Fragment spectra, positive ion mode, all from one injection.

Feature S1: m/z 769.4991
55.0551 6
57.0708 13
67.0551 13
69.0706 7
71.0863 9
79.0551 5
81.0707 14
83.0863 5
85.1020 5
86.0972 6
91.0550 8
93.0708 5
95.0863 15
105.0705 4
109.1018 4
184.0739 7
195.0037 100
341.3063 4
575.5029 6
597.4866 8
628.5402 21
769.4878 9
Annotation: Ion C40H75NaO10P+, likely [M+Na]+ of C40H75O10P; structure open. Class: Glycerophospholipids. RT = 5.6 min.
Peak formulas, by exact mass: 55.0551 C4H7+; 57.0708 C4H9+; 67.0551 C5H7+; 69.0706 C5H9+; 71.0863 C5H11+; 79.0551 C6H7+; 81.0707 C6H9+; 83.0863 C6H11+; 85.1020 C6H13+; 91.0550 C7H7+; 93.0708 C7H9+; 95.0863 C7H11+; 105.0705 C8H9+; 109.1018 C8H13+; 195.0037 C3H9NaO6P+; 341.3063 C21H41O3+; 575.5029 C35H68NaO4+ (C5H7O6P lost)

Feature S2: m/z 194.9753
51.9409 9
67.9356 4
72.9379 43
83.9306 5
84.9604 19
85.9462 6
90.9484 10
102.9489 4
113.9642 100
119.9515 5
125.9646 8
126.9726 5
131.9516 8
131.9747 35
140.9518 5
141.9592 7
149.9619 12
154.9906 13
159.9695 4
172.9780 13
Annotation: Likely inorganic or metal-containing ion. RT = 6.2 min

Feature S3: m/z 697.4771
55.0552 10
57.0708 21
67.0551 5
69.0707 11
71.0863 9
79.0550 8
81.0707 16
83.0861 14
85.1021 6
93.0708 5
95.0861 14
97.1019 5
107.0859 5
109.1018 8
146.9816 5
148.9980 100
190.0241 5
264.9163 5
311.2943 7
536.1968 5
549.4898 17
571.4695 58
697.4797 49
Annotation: Fragments with one fitting formula: 109.1018 C8H13+, 95.0861 C7H11+, 85.1021 C6H13+, 83.0861 C6H11+, 81.0707 C6H9+, 79.0550 C6H7+, 71.0863 C5H11+, 69.0707 C5H9+, 67.0551 C5H7+, 57.0708 C4H9+. RT = 5.4 min

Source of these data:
Mass spectrometer: Q Exactive Plus
Sample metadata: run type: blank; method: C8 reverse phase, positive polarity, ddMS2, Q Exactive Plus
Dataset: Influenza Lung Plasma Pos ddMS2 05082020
